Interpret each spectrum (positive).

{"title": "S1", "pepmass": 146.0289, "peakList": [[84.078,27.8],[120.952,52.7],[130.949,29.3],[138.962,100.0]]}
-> Reads as inorganic or metal-containing ion. RT = 0.2 min

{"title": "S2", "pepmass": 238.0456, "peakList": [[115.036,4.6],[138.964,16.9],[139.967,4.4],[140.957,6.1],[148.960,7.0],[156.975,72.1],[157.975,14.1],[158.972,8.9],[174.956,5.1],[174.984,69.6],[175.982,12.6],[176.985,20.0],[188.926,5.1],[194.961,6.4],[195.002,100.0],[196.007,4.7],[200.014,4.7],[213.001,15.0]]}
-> [M+Na]+ of C5H14NO6P; best candidate, uncertain: glycerol-3-phosphoethanolamine, NCCOP(=O)(O)OCC(O)CO. Some main peaks are unassigned, so the spectrum may be mixed. RT = 0.3 min

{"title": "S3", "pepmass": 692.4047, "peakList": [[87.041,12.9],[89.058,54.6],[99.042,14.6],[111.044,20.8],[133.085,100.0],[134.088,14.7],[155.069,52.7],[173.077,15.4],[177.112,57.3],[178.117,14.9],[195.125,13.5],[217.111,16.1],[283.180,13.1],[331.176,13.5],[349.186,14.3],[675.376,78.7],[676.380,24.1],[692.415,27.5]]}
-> Ion formula C30H62NO16+; adduct and structure open. This scan alone may not settle the call. RT = 3.5 min

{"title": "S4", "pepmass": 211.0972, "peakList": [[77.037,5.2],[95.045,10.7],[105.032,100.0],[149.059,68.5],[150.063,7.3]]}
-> Tentative composition C11H15O4+. The call may need more than this one scan. Some main peaks are unassigned, so the spectrum may be mixed. RT = 3.8 min

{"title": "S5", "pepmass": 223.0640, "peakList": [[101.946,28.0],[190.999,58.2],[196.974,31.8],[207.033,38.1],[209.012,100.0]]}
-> Likely iron adduct ion: FeC7H19O4+. RT = 5.0 min

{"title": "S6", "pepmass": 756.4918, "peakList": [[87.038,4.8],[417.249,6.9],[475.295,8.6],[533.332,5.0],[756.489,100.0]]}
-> Tentative composition C41H66N5O8+. RT = 9.8 min.
Assigned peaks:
- 756.489 = precursor
- 533.332 = C28H45N4O6+
- 475.295 = C30H39N2O3+

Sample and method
Organism: Leptospira
Instrument: maXis
Medium: minimal medium
Method: C18 LC-MS/MS positive mode, maXis
Strain: V10
Project: Leptospira-media-test
Tags: Leptospira media
